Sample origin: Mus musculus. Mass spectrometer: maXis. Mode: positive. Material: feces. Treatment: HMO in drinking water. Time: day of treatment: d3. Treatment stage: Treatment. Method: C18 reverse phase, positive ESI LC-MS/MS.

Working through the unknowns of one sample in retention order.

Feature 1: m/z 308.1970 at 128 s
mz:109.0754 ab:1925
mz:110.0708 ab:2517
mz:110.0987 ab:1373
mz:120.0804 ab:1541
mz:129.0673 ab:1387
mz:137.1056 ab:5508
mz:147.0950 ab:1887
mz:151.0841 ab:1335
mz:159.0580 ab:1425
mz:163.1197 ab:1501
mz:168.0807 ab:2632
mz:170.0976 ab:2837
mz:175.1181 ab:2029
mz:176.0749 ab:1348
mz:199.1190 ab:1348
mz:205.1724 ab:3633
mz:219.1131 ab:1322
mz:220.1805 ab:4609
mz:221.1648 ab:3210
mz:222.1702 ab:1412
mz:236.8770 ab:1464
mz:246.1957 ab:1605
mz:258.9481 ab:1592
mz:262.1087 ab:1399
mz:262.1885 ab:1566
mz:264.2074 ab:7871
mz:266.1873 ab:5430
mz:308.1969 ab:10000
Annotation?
Likely formula C16H25N3O3 ([M+H]+, ion C16H26N3O3+).

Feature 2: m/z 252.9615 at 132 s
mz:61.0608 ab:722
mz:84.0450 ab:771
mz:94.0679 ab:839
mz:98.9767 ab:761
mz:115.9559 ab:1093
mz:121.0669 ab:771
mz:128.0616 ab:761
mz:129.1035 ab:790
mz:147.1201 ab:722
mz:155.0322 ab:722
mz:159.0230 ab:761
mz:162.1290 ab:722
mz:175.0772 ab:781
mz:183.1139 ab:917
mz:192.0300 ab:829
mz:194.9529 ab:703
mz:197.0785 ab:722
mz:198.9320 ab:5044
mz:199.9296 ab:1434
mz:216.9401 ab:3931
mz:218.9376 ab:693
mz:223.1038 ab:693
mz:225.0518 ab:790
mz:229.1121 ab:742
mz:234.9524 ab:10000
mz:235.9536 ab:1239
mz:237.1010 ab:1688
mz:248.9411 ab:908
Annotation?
Reads as inorganic or metal-containing ion. A better scan would help confirm this.

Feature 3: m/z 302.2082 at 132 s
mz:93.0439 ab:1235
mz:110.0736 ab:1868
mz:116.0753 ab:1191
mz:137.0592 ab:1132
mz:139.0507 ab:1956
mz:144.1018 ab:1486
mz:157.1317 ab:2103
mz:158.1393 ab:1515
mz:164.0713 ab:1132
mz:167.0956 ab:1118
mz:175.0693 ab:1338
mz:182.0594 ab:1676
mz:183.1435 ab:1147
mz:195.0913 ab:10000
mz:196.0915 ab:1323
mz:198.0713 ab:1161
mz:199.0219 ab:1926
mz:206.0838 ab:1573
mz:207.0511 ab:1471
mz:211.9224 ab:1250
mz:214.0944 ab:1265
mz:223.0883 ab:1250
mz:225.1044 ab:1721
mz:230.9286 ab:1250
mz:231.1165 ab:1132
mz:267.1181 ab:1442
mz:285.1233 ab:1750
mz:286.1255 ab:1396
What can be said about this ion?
Fragments with one fitting formula: 158.1393 C6H16N5+, 144.1018 C7H14NO2+, 93.0439 C5H5N2+.

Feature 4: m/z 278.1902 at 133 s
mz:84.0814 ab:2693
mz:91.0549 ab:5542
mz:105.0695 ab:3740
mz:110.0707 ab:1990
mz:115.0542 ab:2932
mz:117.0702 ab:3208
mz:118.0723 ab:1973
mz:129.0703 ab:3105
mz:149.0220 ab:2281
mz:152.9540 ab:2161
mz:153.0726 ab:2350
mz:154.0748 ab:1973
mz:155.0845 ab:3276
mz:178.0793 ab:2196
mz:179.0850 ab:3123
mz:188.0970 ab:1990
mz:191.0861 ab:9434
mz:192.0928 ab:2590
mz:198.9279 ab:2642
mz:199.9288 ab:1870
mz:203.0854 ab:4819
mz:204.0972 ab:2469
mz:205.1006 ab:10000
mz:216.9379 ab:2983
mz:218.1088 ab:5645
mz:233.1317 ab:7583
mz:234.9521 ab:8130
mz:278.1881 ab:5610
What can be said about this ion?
Main product ions: 233.1317 C18H17+, 205.1006 C16H13+, 191.0861 C15H11+. Composition C20H24N+; not identified further.

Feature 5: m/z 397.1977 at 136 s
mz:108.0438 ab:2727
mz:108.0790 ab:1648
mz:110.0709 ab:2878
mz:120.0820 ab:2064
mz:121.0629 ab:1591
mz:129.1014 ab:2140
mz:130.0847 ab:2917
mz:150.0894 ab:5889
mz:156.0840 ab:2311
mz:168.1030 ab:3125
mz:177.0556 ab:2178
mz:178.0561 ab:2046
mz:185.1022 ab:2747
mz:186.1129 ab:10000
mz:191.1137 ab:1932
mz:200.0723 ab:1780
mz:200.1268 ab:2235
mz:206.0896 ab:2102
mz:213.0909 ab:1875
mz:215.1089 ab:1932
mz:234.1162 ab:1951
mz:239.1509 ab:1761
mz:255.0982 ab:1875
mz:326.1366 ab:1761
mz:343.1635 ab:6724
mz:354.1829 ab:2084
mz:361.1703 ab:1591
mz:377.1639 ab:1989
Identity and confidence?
Precursor loses 3 H2O to 343.1635. Fragments with one fitting formula: 110.0709 C5H8N3+. Commonly read as 110.0709 (histidine immonium), though other structures fit.

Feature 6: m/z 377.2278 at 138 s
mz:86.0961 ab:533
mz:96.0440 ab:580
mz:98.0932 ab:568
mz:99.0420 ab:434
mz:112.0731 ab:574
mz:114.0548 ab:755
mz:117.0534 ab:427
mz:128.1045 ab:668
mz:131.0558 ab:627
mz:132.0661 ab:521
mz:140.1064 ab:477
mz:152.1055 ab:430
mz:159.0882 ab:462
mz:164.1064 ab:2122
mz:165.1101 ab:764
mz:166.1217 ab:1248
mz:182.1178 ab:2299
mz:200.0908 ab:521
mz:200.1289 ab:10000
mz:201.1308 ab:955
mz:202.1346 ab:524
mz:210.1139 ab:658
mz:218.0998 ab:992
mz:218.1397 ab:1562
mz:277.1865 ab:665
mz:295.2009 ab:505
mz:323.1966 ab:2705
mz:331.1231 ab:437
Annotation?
Best ion formula, uncertain: C17H33N2O7+. A better scan would help confirm this.

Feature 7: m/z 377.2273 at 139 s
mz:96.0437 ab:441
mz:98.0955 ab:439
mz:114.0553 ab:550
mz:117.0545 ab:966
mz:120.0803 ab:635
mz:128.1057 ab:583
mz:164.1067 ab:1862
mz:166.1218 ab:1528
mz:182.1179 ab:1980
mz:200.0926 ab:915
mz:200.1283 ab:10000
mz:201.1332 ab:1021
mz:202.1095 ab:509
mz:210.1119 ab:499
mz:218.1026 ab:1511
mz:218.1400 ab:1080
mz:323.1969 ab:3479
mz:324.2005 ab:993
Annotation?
Main product ions: 323.1969 C17H27N2O4+, 200.1283 C10H18NO3+. Likely formula C17H32N2O7 ([M+H]+, ion C17H33N2O7+).

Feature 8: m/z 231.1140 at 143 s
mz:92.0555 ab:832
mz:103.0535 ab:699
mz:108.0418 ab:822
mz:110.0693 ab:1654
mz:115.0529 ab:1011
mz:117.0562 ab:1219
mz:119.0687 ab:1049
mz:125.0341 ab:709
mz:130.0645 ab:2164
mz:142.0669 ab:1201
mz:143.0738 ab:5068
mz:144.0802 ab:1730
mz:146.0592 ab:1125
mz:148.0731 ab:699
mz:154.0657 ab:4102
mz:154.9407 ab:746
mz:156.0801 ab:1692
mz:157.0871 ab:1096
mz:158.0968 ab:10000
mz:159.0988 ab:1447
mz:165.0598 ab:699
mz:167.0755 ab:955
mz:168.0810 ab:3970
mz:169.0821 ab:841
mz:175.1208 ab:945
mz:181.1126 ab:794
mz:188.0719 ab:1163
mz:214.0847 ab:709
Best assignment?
[M+H]+ of C13H14N2O2; best candidate, uncertain: Tetrahydroharman-3-carboxylic acid, CC1NC(C(=O)O)Cc2c1[nH]c1ccccc21. Class: Harmala alkaloids.
Chance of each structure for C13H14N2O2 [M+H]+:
Tetrahydroharman-3-carboxylic acid, CC1NC(C(=O)O)Cc2c1[nH]c1ccccc21 (0.57)
other (0.43)

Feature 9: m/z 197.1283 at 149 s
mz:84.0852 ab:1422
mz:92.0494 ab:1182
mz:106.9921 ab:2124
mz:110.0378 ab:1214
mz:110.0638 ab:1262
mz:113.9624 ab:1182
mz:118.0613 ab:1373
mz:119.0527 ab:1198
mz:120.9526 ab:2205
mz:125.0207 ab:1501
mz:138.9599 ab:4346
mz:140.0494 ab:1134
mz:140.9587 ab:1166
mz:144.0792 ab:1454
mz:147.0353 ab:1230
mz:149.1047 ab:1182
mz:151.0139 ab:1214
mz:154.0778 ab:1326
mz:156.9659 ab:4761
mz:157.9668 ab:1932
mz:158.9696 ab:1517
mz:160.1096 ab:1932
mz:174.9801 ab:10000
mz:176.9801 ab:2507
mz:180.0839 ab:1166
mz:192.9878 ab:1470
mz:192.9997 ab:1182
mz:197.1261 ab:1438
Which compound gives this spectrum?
Best ion formula, uncertain: C10H17N2O2+. This spectrum alone may not be enough to confirm it. Much of the strong signal is not assigned to this ion.

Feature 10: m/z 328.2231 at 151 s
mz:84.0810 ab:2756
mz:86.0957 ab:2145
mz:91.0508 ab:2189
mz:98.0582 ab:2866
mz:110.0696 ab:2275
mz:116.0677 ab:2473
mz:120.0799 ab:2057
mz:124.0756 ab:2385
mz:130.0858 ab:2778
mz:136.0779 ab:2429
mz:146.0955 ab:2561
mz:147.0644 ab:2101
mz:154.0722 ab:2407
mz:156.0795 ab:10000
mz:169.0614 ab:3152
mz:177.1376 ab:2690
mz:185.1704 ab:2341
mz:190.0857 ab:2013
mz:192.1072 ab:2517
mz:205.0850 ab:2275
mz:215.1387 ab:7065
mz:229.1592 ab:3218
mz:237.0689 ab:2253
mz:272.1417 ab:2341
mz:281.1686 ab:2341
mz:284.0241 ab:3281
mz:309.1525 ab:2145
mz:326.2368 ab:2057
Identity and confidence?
Best ion formula, uncertain: C16H30N3O4+. A better scan would help confirm this.

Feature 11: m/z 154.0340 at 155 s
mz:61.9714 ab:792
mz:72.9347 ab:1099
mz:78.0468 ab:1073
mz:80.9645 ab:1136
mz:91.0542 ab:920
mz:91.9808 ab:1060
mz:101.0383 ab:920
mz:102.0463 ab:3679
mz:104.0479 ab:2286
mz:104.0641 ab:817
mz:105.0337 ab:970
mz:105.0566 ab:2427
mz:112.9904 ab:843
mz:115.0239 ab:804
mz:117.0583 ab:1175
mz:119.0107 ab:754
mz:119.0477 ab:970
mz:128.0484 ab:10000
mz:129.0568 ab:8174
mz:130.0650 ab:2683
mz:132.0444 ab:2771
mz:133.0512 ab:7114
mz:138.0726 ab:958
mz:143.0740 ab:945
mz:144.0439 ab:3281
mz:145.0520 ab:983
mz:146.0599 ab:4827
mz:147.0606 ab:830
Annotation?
Fragments with one fitting formula: 91.0542 C7H7+.

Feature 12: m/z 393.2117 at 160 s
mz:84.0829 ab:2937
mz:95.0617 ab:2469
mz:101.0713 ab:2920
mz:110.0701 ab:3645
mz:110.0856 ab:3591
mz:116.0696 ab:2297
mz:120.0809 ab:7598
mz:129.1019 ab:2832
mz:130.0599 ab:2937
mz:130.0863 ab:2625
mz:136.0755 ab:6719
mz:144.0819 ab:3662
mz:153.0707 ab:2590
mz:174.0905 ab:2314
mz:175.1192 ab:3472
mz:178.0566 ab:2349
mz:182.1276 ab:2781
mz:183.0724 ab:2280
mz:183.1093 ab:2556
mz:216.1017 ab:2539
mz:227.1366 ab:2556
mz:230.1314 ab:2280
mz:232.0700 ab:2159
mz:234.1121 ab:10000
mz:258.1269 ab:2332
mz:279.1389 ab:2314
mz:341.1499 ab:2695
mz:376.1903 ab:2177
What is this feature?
Fragments with one fitting formula: 130.0863 C6H12NO2+, 120.0809 C8H10N+, 116.0696 C5H10NO2+, 101.0713 C4H9N2O+. Commonly read as 120.0809 (phenylalanine immonium), though other structures fit.

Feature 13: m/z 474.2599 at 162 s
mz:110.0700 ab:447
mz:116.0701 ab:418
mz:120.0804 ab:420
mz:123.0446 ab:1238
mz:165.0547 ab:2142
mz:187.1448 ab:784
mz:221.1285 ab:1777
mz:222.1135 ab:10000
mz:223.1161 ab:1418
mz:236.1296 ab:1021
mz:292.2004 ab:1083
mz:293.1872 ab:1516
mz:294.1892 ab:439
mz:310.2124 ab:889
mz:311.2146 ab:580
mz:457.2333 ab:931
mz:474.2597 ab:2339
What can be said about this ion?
Tentatively NCCCN(CCCCNC(=O)CCc1ccc(O)c(O)c1)C(=O)CCc1ccc(O)c(O)c1 or a related isomer (C25H35N3O6, [M+H]+). Class: Phenols.
Chance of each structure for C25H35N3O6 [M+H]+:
Di-dihydrocaffeoyl spermidine, O=C(CCc1ccc(O)c(O)c1)NCCCCNCCCNC(=O)CCc1ccc(O)c(O)c1 (0.25)
NCCCCN(CCCNC(=O)CCc1ccc(O)c(O)c1)C(=O)CCc1ccc(O)c(O)c1 (0.20)
NCCCN(CCCCNC(=O)CCc1ccc(O)c(O)c1)C(=O)CCc1ccc(O)c(O)c1 (0.17)
other (0.38)

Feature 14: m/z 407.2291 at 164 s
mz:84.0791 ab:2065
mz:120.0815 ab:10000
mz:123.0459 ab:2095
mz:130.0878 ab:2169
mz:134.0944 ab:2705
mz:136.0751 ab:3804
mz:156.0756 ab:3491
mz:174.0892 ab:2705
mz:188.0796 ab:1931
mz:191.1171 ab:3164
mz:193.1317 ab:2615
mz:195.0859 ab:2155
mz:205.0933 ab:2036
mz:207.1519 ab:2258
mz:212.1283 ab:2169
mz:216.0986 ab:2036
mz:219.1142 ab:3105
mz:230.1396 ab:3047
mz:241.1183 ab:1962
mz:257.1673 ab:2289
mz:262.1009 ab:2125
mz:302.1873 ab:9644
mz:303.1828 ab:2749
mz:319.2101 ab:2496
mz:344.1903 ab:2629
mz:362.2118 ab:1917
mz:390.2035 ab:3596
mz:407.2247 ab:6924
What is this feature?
Ranked ion formulas (unconfirmed): C23H32N2NaO3+ 0.11. Fragments with one fitting formula: 156.0756 C6H10N3O2+, 120.0815 C8H10N+. Commonly read as 120.0815 (phenylalanine immonium), though other structures fit.

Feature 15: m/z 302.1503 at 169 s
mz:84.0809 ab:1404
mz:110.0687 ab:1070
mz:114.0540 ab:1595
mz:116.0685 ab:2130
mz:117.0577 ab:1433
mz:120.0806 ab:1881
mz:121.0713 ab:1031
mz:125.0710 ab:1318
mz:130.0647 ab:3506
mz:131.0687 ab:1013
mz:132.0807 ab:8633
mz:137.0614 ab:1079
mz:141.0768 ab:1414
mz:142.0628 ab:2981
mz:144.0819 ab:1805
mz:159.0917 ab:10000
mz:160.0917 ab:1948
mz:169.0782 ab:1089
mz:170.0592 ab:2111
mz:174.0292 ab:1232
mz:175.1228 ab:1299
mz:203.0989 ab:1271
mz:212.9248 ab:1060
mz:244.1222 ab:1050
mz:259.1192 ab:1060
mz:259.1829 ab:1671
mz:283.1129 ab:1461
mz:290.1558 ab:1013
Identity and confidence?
Fragment formulas: 170.0592 C11H8NO+, 159.0917 C10H11N2+, 132.0807 C9H10N+, 130.0647 C9H8N+. Tentatively trp-pro, NC(Cc1c[nH]c2ccccc12)C(=O)N1CCCC1C(=O)O or a related isomer (C16H19N3O3, [M+H]+). Class: Carboxylic acids and derivatives.
Chance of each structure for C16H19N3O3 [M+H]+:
trp-pro, NC(Cc1c[nH]c2ccccc12)C(=O)N1CCCC1C(=O)O (0.45)
other (0.55)

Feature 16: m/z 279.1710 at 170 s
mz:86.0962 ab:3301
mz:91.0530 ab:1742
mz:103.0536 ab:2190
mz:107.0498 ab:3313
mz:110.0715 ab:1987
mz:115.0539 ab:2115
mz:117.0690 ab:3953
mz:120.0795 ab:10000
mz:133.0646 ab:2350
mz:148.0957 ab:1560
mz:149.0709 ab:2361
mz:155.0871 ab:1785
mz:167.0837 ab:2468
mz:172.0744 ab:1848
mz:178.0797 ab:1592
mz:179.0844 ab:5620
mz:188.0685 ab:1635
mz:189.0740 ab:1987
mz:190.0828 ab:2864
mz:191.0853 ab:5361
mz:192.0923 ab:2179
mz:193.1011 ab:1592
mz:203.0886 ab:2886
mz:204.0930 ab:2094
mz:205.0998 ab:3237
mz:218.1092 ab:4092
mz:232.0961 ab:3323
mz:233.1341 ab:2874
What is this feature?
Composition C15H23N2O3+; not identified further. A better scan would help confirm this.

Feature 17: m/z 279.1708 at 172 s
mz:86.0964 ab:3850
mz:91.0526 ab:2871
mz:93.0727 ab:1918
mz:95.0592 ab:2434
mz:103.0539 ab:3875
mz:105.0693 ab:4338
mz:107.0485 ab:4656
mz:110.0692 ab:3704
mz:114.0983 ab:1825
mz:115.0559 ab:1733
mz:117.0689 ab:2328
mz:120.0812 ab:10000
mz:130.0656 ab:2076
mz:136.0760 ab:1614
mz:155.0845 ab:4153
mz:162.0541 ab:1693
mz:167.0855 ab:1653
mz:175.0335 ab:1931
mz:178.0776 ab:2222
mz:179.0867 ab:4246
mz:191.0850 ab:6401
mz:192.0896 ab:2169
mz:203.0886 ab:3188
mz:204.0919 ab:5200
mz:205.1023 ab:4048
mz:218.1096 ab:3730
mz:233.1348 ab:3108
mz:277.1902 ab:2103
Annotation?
Best ion formula, uncertain: C15H23N2O3+.

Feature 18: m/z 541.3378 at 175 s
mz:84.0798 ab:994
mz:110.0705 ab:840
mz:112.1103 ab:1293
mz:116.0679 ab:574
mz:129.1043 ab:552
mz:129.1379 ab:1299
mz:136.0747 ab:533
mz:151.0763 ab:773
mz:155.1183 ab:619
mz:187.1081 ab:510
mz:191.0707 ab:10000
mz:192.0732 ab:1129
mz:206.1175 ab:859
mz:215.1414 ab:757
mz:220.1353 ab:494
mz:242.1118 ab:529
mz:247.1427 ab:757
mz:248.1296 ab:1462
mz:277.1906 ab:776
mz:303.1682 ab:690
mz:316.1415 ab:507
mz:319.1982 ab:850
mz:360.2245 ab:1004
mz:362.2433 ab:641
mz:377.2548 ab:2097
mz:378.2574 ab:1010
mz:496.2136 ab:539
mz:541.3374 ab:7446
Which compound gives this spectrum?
Assigned ions: 377.2548 C20H33N4O3+, 191.0707 C11H11O3+. Likely formula C30H44N4O5 ([M+H]+, ion C30H45N4O5+).

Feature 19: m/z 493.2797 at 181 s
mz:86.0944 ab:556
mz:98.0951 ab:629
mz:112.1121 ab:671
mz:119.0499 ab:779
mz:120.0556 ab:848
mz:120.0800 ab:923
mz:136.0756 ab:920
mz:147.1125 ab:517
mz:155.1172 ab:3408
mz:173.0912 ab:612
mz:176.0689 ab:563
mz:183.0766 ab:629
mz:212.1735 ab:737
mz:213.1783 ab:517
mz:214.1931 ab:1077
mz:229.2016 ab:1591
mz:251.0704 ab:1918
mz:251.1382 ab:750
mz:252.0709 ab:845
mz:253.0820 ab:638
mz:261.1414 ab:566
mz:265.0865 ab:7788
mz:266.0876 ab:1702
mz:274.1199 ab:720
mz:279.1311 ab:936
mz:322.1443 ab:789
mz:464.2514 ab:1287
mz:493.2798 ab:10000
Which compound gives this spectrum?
Tentatively O=C1CC2NCCCNCCCCN(CCCN1)C(=O)C1c3c(cccc32)OC1c1ccc(O)cc1 or a related isomer (C28H36N4O4, [M+H]+).
Chance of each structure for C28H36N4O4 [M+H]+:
O=C1C2c3cc(ccc3OC2c2ccc(O)cc2)C2CC(O)=NCCCN1CCCCNCCCN2 (0.27)
O=C1CC2NCCCNCCCCN(CCCN1)C(=O)C=Cc1ccc(O)c(c1)Oc1ccc2cc1 (0.15)
O=C1CC2NCCCNCCCCN(CCCN1)C(=O)C1c3c(cccc32)OC1c1ccc(O)cc1 (0.14)
other (0.44)
